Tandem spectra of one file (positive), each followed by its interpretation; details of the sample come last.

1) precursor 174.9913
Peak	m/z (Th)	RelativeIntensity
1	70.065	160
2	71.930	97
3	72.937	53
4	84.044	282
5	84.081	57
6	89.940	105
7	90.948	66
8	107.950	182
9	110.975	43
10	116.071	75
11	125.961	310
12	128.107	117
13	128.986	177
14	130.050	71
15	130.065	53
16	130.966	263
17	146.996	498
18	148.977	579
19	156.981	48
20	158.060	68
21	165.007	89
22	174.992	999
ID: Probably not a sample metabolite as such: iron adduct ion, FeC2H7N4O2+. It comes off at 2.4 min.

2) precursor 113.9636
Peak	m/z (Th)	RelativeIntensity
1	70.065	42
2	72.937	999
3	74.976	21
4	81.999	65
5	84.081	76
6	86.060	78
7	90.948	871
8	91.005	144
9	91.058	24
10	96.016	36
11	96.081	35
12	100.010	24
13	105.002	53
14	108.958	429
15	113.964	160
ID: Probably not a sample metabolite as such: iron adduct ion, FeC2H4NO+. It comes off at 2.4 min.

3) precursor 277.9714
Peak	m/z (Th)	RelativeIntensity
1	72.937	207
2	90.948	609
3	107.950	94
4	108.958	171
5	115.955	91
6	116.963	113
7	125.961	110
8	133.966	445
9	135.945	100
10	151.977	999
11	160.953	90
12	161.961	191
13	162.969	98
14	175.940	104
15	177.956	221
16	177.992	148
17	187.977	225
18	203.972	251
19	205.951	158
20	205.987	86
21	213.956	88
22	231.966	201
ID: Reads as inorganic or metal-containing ion. It comes off at 2.4 min.

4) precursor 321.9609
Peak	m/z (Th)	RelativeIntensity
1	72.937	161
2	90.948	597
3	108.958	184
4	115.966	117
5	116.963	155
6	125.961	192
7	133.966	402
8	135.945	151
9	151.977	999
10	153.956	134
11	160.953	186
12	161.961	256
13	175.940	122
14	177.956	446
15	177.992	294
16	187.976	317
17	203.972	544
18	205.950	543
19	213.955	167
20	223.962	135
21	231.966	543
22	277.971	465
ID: Reads as inorganic or metal-containing ion. It comes off at 2.4 min.

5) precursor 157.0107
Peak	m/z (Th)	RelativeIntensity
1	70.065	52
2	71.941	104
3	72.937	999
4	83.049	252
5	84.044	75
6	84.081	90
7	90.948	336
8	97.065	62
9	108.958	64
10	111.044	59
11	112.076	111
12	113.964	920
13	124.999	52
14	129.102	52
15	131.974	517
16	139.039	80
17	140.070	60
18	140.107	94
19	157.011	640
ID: Reads as inorganic or metal-containing ion. It comes off at 2.4 min.

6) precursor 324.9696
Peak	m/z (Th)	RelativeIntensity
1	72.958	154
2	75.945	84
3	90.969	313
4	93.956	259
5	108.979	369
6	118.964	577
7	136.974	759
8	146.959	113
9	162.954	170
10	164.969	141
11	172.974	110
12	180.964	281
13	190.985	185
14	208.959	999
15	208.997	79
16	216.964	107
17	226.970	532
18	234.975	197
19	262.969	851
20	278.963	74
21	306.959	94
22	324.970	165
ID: Reads as inorganic or metal-containing ion. It comes off at 2.5 min.

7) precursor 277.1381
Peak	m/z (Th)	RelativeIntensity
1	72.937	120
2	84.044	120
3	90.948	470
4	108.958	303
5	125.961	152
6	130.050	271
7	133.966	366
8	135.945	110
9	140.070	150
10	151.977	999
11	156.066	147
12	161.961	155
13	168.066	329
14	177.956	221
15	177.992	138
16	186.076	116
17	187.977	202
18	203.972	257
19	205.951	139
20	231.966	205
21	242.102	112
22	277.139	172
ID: Tentative composition C11H21N2O6+. A better scan would help confirm this. Much of the strong signal is not assigned to this ion. It comes off at 2.5 min.

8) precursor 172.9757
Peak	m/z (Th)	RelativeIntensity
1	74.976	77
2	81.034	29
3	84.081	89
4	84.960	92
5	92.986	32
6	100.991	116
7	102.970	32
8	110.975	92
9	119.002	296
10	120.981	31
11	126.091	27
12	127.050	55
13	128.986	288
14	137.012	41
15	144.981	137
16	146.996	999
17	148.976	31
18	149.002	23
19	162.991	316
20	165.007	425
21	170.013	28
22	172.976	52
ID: Probably not a sample metabolite as such: calcium adduct ion, CaC4H5O5+. It comes off at 2.5 min.

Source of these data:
Organism: Solanum lycopersicum
Acquired on: Q Exactive
Run details: time: 24h; material: Seedling; extract: methanol-water (1:1); method: Scherzo column, positive ESI, Q Exactive
Dataset: Tomato Endophyte Positive Mode
Keywords: Tomato, Endophyte
